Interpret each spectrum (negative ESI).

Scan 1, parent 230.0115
150.0543  100 <C8H8NO2- (SO3 lost)>; 197.9915  8; 230.0112  13 <C8H8NO5S- (precursor)>
Assignment: Likely formula C8H9NO5S ([M-H]-, ion C8H8NO5S-). Estimated probability 0.85. RT 1.0 min. CE 30.
Ranked candidates for C8H9NO5S [M-H]-: 0.34 Paracetamol sulfate, CC(=O)Nc1ccc(OS(=O)(=O)O)cc1 | 0.66 something else

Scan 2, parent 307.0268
227.0338  50 <C13H7O4- (CH4O2S lost)>; 227.0703  100 <C14H11O3- (SO3 lost)>; 307.0278  17 <C14H11O6S- (precursor)>
Assignment: Likely formula C14H12O6S ([M-H]-, ion C14H11O6S-). Estimated probability 0.77. RT 1.0 min. CE 30.
Ranked candidates for C14H12O6S [M-H]-: 0.33 Resveratrol 3-sulfate, O=S(=O)(O)Oc1cc(O)cc(C=Cc2ccc(O)cc2)c1 | 0.03 Resveratrol 4'-sulfate, O=S(=O)(O)Oc1ccc(C=Cc2cc(O)cc(O)c2)cc1 | 0.64 something else

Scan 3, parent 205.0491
79.9557  9; 123.0070  8; 123.0434  3; 125.0227  100 <C6H5O3- (C5H4O lost)>; 205.0491  14 <C11H9O4- (precursor)>
Assignment: Likely formula C11H10O4 ([M-H]-, ion C11H9O4-). Estimated probability 0.72. The spectrum may be mixed. RT 1.0 min. CE 30.

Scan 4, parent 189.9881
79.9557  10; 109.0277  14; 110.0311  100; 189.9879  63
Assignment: Composition C6H5O5S-; not identified further. The selected precursor is its M+1 isotope peak. RT 1.0 min. CE 30.

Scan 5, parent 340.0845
161.0593  7 <C10H9O2->; 260.1279  100 <C15H18NO3- (SO3 lost)>; 340.0847  31 <C15H18NO6S- (precursor)>
Assignment: Tentative composition C15H18NO6S-. Estimated probability 0.86. RT 1.1 min. CE 30.

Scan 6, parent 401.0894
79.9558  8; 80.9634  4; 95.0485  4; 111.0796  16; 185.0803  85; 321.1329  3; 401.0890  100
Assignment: Ranked ion formulas (unconfirmed): C17H21O9S- (96% of fragment height). If right, neutral C17H22O9S, [M-H]-. Under C17H21O9S-: fragments: 321.1329 C17H21O6-, 185.0803 C9H13O4-, 111.0796 C7H11O-, 95.0485 C6H7O-, 80.9634 HO3S-. RT 1.1 min. CE 30.

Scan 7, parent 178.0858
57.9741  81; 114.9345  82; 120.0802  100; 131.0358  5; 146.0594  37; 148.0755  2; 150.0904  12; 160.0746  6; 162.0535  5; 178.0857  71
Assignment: Likely formula C10H13NO2 ([M-H]-, ion C10H12NO2-). RT 1.2 min. CE 30.

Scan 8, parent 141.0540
79.0536  3 <C6H7- (CH2O3 lost)>; 113.0590  3 <C6H9O2- (CO lost)>; 141.0540  100 <C7H9O3- (precursor)>
Assignment: Tentative composition C7H9O3-. Possibly formed in the source. Estimated probability 0.83. RT 1.3 min. CE 30.

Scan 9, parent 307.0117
164.0100  2; 179.0335  7 <C9H7O4->; 197.0440  55 <C9H9O5->; 227.0548  100 <C10H11O6- (SO3 lost)>; 307.0125  12 <C10H11O9S- (precursor)>
Assignment: Tentative composition C10H11O9S-. This ion alone may not settle the call. Estimated probability 0.87. RT 1.3 min. CE 30.

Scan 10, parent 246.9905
123.0435  6 <C7H7O2->; 167.0333  100 <C8H7O4- (SO3 lost)>; 246.9905  20 <C8H7O7S- (precursor)>
Assignment: Likely formula C8H8O7S ([M-H]-, ion C8H7O7S-). Estimated probability 0.89. RT 1.3 min. CE 30.
Ranked candidates for C8H8O7S [M-H]-: 0.14 2,4-dihydroxyacetophenone-5-O-sulfate, CC(=O)c1cc(OS(=O)(=O)O)c(O)cc1O | 0.10 vanillic acid sulfateacid lactone, COc1cc(C(=O)O)ccc1OS(=O)(=O)O | 0.07 4-methoxy-3-(sulfooxy)benzoic acid, COc1ccc(C(=O)O)cc1OS(=O)(=O)O | 0.69 something else

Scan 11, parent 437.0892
79.9557  30; 96.0803  2; 96.9585  2; 103.9791  2; 136.0149  8; 151.0384  73 <C8H7O3->; 179.8562  2; 342.1100  3; 357.1332  31 <C20H21O6- (SO3 lost)>; 437.0894  100 <C20H21O9S- (precursor)>
Assignment: Tentatively COc1cc(C2OCC3C(c4ccc(OS(=O)(=O)O)c(OC)c4)OCC23)ccc1O or a related isomer (C20H22O9S, [M-H]-). Class: Furanoid lignans. Estimated probability 0.52. RT 1.3 min. CE 30.
Ranked candidates for C20H22O9S [M-H]-: 0.39 COc1cc(C2OCC3C(c4ccc(OS(=O)(=O)O)c(OC)c4)OCC23)ccc1O | 0.61 something else

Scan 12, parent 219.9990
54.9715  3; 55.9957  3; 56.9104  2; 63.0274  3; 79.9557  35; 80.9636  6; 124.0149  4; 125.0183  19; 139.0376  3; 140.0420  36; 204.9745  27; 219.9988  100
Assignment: Composition C7H7O6S-; not identified further. The selected precursor is its M+1 isotope peak. RT 1.4 min. CE 30.

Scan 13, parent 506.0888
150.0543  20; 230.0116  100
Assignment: Ranked ion formulas (unconfirmed): C26H20NO8S- (100% of fragment height). RT 1.5 min. CE 30.

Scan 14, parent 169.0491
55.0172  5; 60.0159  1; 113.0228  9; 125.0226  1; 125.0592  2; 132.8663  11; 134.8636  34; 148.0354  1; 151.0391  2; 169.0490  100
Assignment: Likely formula C8H10O4 ([M-H]-, ion C8H9O4-). RT 1.5 min. CE 30.

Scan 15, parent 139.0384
55.0174  5 <C3H3O- (C4H4O2 lost)>; 111.0073  6 <C5H3O3- (C2H4 lost)>; 111.0437  3 <C6H7O2- (CO lost)>; 124.0150  7; 139.0384  100 <C7H7O3- (precursor)>
Assignment: Tentative composition C7H7O3-. Estimated probability 0.52. RT 1.6 min. CE 30.
Ranked candidates for C7H8O3 [M-H]-: 0.27 2-Methoxyhydroquinone, COc1cc(O)ccc1O | 0.73 something else

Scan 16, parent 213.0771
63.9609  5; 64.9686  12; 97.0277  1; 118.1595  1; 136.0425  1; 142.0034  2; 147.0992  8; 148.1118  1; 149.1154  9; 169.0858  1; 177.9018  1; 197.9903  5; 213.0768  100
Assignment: Low-mass fragments fit 149.1154 C7H17O3-, 148.1118 C10H14N-. RT 2.1 min. CE 30.

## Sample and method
Organism or sample type: Homo sapiens
Acquired on: Thermo Q Exactive Plus Orbitrap
Study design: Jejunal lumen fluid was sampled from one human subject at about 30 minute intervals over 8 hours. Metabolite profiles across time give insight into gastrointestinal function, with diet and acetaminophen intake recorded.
Material: jejunum lumen supernatant
Time: time point 8
Method: HILIC, negative mode
This injection: factor: Time point 8
Title: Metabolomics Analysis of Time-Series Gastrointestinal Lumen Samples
